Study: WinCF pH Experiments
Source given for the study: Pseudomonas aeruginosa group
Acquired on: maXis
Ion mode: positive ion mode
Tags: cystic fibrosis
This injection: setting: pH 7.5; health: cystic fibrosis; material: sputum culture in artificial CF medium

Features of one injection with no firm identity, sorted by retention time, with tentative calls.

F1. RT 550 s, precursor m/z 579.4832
strong (>30%): 133.0850
medium (5-30%): 111.1222 117.0910 [C6H13O2+] 125.1319 [C9H17+] 136.0924 141.1568 169.0455 173.1352 177.1120 181.0835 183.2052 195.1201 197.2243 230.1232 232.2024 240.9924 253.2817 256.1782 269.2548 280.8985 282.3107 283.1790 322.2041 323.2060 [C15H31O7+] 338.3345 389.1806 520.4180 576.4802
Call: Tentative composition C32H67O8+.
Candidates for C32H66O8 [M+H]+, with the chance of each: CCCCCCCCCCCCCCCCCCOCCOCCOCCOCCOCCOCCOCCO, p=0.37; CCCCCCCCCCCCCOCCOCCOCCOCCOCCOCCOCCOCC(C)CC, p=0.04; CCCCCCCCCCCCCCCOCCOCCOCCOCCOCCOCCOCCOC(C)C, p=0.03; not listed, p=0.56

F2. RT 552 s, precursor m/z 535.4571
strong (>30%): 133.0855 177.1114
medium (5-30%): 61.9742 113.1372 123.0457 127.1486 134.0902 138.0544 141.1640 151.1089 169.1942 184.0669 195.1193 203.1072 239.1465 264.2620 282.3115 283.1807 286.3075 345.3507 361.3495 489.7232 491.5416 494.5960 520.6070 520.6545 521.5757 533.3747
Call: Tentative composition C30H63O7+. Some main peaks are unassigned, so the spectrum may be mixed.

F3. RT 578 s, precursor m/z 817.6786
strong (>30%): 184.0734 [C5H15NO4P+]
medium (5-30%): 49.9552 141.0740 153.1602 165.8250 184.1037 185.0730 227.2342 285.2357 381.4158 404.7559 419.3196 433.0929 442.2958 491.3731 538.5883 [C36H76NO+] 570.3774 633.5704 [C36H78N2O4P+] 673.6398 756.5784 760.5793 761.5648 768.4013 798.7415 813.6641 814.6267 814.6937 815.7088
Call: A weak lead: PC O-38:2, C46H90NO7P, [M+NH4]+.

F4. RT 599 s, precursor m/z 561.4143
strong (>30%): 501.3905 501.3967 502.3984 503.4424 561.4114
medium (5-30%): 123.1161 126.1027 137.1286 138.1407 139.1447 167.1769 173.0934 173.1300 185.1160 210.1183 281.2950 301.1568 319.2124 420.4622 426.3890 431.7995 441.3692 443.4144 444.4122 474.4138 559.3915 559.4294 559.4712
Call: Precursor loses C2H4O2 to 501.3905. Small ions: 123.1161 C9H15+. Formula: undetermined. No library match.

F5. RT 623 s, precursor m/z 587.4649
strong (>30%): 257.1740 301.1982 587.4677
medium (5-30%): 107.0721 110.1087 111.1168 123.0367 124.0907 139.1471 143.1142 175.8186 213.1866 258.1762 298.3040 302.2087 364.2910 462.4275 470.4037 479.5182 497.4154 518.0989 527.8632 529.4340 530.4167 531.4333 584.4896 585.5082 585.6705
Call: Small ions: 139.1471 C10H19+, 111.1168 C8H15+. Formula: undetermined. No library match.

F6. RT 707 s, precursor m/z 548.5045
strong (>30%): 107.0486 [C7H7O+] 149.0598 [C9H9O2+]
medium (5-30%): 106.9202 108.0516 147.0941 149.0921 151.0646 163.1108 [C11H15O+] 164.1175 167.0720 177.1326 211.2383 219.1734 [C15H23O+] 226.2532 [C15H32N+] 254.2480 [C16H32NO+] 254.2892 255.2982 268.2908 270.3156 [C18H40N+] 271.3339 278.0247 284.2931 [C18H38NO+] 314.3098 359.3424 474.4014 510.5614 530.5806 534.5393
Call: Tentative composition C35H66NO3+.

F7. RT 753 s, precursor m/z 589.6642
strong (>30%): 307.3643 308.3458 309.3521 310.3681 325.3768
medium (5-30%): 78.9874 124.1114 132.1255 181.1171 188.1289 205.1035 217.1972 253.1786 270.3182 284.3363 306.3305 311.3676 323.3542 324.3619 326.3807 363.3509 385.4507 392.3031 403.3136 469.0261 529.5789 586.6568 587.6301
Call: Tentative composition C42H85+. Some main peaks are unassigned, so the spectrum may be mixed.

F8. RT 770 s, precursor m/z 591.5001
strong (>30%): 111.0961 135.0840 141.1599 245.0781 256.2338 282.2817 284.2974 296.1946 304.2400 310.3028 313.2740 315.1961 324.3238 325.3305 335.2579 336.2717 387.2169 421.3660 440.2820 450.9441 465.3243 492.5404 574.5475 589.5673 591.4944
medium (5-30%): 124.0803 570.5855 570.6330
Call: Tentative composition C37H67O5+. Some main peaks are unassigned, so the spectrum may be mixed.

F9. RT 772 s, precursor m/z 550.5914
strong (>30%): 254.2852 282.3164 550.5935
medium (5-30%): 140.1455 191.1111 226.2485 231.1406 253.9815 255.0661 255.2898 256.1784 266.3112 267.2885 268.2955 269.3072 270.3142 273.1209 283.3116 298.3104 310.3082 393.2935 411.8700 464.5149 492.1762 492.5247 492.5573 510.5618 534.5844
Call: Tentative composition C37H76NO+.
